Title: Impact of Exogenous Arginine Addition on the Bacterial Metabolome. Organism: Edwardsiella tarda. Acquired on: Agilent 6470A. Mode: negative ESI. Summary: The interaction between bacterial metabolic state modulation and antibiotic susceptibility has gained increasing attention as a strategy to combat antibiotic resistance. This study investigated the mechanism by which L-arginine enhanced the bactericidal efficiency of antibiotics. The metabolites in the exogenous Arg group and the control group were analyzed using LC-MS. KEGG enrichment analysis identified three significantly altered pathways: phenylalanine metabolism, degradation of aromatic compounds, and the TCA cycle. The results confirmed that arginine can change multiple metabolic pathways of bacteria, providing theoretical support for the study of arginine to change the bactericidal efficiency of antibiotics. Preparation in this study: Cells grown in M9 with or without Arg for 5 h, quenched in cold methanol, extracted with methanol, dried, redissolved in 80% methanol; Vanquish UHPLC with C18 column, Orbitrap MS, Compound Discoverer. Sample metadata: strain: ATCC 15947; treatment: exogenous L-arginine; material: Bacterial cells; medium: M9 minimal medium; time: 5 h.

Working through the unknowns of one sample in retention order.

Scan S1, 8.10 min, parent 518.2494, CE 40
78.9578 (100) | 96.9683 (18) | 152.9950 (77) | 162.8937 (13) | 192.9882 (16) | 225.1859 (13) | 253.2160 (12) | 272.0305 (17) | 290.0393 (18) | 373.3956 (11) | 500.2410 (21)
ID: Tentatively the lipid LPS 16:0 (C22H44NO9P, [M+Na-2H]-). This ion alone may not settle the call. (p = 0.61).
Annotated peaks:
  m/z 500.2410 C22H40NNaO8P- (H2O lost)
  m/z 290.0393 C8H14NNaO7P-
  m/z 253.2160 C16H29O2-
  m/z 225.1859 C14H25O2-
  m/z 96.9683 H2O4P-
  m/z 78.9578 O3P-

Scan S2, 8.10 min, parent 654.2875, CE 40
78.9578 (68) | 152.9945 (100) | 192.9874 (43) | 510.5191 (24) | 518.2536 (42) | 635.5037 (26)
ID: Likely formula C24H48NO10P ([M+CF3COO]-, ion C26H48F3NO12P-). Class: Glycerophospholipids. This ion alone may not settle the call. (p = 0.74).
Annotated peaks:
  m/z 78.9578 O3P-

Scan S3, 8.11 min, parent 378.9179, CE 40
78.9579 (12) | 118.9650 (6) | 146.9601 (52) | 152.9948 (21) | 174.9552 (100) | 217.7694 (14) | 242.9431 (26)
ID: Likely inorganic or metal-containing ion. (p = 0.80)

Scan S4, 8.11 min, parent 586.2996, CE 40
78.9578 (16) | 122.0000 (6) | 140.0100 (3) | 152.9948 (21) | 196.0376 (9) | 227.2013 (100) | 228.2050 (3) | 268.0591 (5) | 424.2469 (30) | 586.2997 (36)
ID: Tentative composition C25H49NO12P-. Class: Glycerophospholipids. (p = 0.62).
Structure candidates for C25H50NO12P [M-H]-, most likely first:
  CCCCCCCCCCCCCC(=O)OCC(O)COP(=O)(O)OCCNCC1(O)OCC(O)C(O)C1O (in silico), p=0.10
  other, p=0.90
Annotated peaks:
  m/z 586.2997 precursor
  m/z 424.2469 C19H39NO7P-
  m/z 227.2013 C14H27O2-
  m/z 152.9948 C3H6O5P-
  m/z 122.0000 C2H5NO3P-
  m/z 78.9578 O3P-

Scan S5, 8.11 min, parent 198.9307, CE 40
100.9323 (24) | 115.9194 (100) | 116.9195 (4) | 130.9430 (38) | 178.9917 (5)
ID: Likely inorganic or metal-containing ion. (p = 0.80)

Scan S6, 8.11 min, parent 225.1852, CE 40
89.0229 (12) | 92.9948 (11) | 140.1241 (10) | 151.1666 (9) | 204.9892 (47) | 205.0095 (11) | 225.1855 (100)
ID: Tentative composition C14H25O2-. The spectrum may be mixed.

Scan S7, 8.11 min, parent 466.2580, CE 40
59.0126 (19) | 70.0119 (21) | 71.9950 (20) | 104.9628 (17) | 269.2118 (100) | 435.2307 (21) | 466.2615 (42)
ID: Ion formula C21H41NO8P-; adduct and structure open. This scan alone may not settle the call. (p = 0.96) The spectrum may be mixed.
Annotated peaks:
  m/z 269.2118 C16H29O3-
  m/z 59.0126 C2H3O2-

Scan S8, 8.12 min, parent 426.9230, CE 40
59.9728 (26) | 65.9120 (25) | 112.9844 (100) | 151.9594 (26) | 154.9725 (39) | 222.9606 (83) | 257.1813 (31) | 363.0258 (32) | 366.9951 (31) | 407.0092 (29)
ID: Likely inorganic or metal-containing ion. (p = 0.65) The spectrum may be mixed.
